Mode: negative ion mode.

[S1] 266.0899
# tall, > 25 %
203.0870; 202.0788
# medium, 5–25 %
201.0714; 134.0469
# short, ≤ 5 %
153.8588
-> Ion formula probably C10H12N5O4-. Some main peaks are unassigned, so the spectrum may be mixed. Observed at 153 s. Collision energy 50.

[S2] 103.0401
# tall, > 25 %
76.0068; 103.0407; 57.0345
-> Composition C4H7O3-; not identified further. A better scan would help confirm this. Observed at 154 s. Collision energy 40.

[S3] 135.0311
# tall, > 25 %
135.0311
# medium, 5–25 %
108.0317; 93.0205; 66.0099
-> Composition C5H3N4O-; not identified further. The spectrum may be mixed. Observed at 155 s. Collision energy 10.

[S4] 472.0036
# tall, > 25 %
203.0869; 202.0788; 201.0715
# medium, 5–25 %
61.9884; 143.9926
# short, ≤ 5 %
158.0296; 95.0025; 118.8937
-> Likely copper adduct ion: CuC14H16N3O10Na-. Observed at 156 s. Collision energy 40.

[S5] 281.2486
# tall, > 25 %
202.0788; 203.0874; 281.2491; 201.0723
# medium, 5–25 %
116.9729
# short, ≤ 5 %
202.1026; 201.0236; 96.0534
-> Composition C18H33O2-; not identified further. Some main peaks are unassigned, so the spectrum may be mixed. Observed at 157 s. Collision energy 40.

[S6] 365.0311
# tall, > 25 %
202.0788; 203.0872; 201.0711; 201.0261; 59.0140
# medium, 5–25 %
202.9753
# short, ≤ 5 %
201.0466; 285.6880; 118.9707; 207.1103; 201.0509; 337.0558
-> By mass alone: 59.0140 C2H3O2-. Ranked ion formulas (unconfirmed): C20H13O3S2-, score 0.20. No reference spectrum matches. Observed at 157 s. Collision energy 40.

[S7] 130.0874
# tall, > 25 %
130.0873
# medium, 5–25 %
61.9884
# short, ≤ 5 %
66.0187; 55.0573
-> Composition C6H12NO2-; not identified further. Observed at 158 s. Collision energy 20.

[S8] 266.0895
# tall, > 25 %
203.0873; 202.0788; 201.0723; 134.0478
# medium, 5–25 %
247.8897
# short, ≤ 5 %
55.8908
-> Ion formula probably C10H12N5O4-. Some main peaks are unassigned, so the spectrum may be mixed. Observed at 159 s. Collision energy 50.

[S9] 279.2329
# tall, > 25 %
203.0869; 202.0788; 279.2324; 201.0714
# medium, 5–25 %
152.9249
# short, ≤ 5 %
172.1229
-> Ion formula probably C18H31O2-. Some main peaks are unassigned, so the spectrum may be mixed. Observed at 159 s. Collision energy 40.

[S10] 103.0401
# tall, > 25 %
76.0069; 59.0139 [C2H3O2-]; 57.0347 [C3H5O-]; 103.0409 [C4H7O3- (precursor)]
-> Composition C4H7O3-; not identified further. Observed at 160 s. Collision energy 40.

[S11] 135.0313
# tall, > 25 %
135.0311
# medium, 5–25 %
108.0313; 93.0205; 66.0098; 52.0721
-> Composition C5H3N4O-; not identified further. The spectrum may be mixed. Observed at 160 s. Collision energy 10.

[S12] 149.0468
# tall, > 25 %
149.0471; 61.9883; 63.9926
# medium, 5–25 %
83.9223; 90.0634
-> Ion formula probably C6H5N4O-. Some main peaks are unassigned, so the spectrum may be mixed. The spectrum may be mixed. Observed at 161 s. Collision energy 10.

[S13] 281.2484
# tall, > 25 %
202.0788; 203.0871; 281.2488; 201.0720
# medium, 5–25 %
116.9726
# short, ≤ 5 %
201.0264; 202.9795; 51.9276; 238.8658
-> Composition C18H33O2-; not identified further. Some main peaks are unassigned, so the spectrum may be mixed. Observed at 163 s. Collision energy 40.

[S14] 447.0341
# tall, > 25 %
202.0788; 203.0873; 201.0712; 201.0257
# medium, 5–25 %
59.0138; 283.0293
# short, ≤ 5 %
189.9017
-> By mass alone: 59.0138 C2H3O2-. No formula scored well. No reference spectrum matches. Observed at 163 s. Collision energy 40.

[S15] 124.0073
# tall, > 25 %
124.0069 [C2H6NO3S- (precursor)]; 59.0139 [C2H3O2-]; 73.8938
-> Likely formula C2H7NO3S ([M-H]-, ion C2H6NO3S-). A better scan would help confirm this. The spectrum may be mixed. Observed at 163 s. Collision energy 30.
Structure candidates for C2H7NO3S [M-H]-, most likely first: Taurine, NCCS(=O)(=O)O: 39% | dimethylsulfamic acid, CN(C)S(=O)(=O)O: 4% | 2-aminoethanesulfinoperoxoic acid, NCCS(=O)OO: 3% | none of these: 54%

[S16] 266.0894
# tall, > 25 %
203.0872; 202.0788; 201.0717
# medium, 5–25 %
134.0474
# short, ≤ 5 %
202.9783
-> Ion formula probably C10H12N5O4-. Some main peaks are unassigned, so the spectrum may be mixed. Observed at 164 s. Collision energy 50.

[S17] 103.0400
# tall, > 25 %
59.0138 [C2H3O2-]; 103.0400 [C4H7O3- (precursor)]; 76.0067
-> Composition C4H7O3-; not identified further. A better scan would help confirm this. Observed at 165 s. Collision energy 40.

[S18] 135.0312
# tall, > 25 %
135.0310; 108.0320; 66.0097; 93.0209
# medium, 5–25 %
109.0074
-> Composition C5H3N4O-; not identified further. The spectrum may be mixed. Observed at 166 s. Collision energy 10.

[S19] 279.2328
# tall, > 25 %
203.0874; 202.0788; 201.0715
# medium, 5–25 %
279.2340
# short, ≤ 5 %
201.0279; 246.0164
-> Ion formula probably C18H31O2-. Some main peaks are unassigned, so the spectrum may be mixed. Observed at 166 s. Collision energy 40.

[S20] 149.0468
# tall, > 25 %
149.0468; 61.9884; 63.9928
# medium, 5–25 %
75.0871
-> Ion formula probably C6H5N4O-. The spectrum may be mixed. Observed at 167 s. Collision energy 10.

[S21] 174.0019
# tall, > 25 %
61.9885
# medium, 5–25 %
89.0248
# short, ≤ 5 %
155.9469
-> Reads as inorganic or metal-containing ion. Observed at 167 s. Collision energy 40.

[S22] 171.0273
# tall, > 25 %
89.0246 [C3H5O3-]
# medium, 5–25 %
129.0054
# short, ≤ 5 %
59.0143
-> Likely formula C4H8O3 ([M-H+HCOONa]-, ion C5H8NaO5-). Another ion of the same compound would help confirm this. Observed at 167 s. Collision energy 40.

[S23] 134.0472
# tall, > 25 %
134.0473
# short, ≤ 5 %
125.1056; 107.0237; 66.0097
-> Composition C5H4N5-; not identified further. Observed at 169 s. Collision energy 10.

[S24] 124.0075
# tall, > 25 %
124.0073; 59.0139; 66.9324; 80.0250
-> Ion formula probably C2H6NO3S-. Observed at 169 s. Collision energy 30.

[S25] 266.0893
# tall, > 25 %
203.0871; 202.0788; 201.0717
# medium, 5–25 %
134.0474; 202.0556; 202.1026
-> Ion formula probably C10H12N5O4-. Some main peaks are unassigned, so the spectrum may be mixed. Observed at 170 s. Collision energy 50.

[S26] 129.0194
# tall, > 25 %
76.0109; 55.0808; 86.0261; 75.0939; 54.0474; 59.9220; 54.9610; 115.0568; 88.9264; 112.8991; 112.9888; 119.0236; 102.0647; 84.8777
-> Composition C5H5O4-; not identified further. A better scan would help confirm this. Some main peaks are unassigned, so the spectrum may be mixed. The spectrum may be mixed. Observed at 170 s. Collision energy 50.

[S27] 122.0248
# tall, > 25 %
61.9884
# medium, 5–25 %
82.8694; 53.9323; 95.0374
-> Ion formula probably C6H4NO2-. Some main peaks are unassigned, so the spectrum may be mixed. Observed at 170 s. Collision energy 70.

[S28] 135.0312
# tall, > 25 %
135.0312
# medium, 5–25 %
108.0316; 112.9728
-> Composition C5H3N4O-; not identified further. A better scan would help confirm this. The spectrum may be mixed. Observed at 171 s. Collision energy 10.

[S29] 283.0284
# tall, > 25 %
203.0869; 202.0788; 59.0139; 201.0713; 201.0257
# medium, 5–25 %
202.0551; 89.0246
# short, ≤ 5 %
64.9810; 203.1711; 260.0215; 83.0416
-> By mass alone: 89.0246 C3H5O3-, 59.0139 C2H3O2-. No formula scored well. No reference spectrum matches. The spectrum may be mixed. Observed at 172 s. Collision energy 40.

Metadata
Acquired on: Thermo Orbitrap Exploris 120
Study design: Intestinal epithelial cell-specific TIGAR knockout mice were compared with floxed control mice to test whether accumulation of 6-phosphogluconate and lactate seen in TIGAR-knockout cells is conserved in vivo. Colon tissue from three mice per genotype was analysed by untargeted metabolomics.
Run type: pooled QC
Method: QC scan range m/z 70-1050
This injection: chromatography: HILIC; Atlantis Premier BEH Z-HILIC Column (2.1 × 100 mm, 1.7 μm); material: Colon
Study: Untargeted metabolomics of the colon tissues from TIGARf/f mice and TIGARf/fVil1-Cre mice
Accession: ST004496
